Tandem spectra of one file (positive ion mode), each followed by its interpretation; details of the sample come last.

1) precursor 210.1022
    91.055[11] [C7H7+]
    110.073[13]
    115.055[18] [C9H7+ loss of C4H5N3]
    116.056[10]
    117.058[100]
    118.061[11]
    130.066[41] [C9H8N+ loss of C4H4N2]
    138.130[11]
    153.069[10] [C12H9+ loss of CH3N3]
    154.070[17]
    167.061[10] [C11H7N2+ loss of C2H5N]
    168.069[11]
    169.073[10]
    181.080[27]
    183.091[17] [C12H11N2+ loss of HCN]
    193.077[13] [C13H9N2+ loss of NH3]
    195.082[16]
    210.102[44] [C13H12N3+ precursor]
Identity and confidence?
Tentative composition C13H12N3+. tR 4.2 min.

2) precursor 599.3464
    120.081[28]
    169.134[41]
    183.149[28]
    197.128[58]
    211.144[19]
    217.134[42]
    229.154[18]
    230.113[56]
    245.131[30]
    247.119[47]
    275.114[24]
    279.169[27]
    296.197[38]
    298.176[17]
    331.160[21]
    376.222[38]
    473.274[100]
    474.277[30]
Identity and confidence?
No annotation. tR 4.3 min.

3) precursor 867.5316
    169.134[6] [C9H17N2O+]
    197.128[17] [C10H17N2O2+]
    296.197[26] [C15H26N3O3+]
    297.199[4]
    367.269[3]
    376.222[7]
    395.264[9]
    473.275[100]
    474.278[24]
    475.279[4]
    492.316[4]
    572.342[5]
    867.532[23] [C45H71N8O9+ precursor]
What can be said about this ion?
Ion C45H71N8O9+, likely [M+H]+ of C45H70N8O9; structure open. tR 4.4 min.

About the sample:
Source given for the study: environmental samples
Acquired on: maXis
Preparation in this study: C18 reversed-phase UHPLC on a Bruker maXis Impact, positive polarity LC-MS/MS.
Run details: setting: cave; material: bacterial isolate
Data set: Cave Bacteria Metabolic Profiling
MassIVE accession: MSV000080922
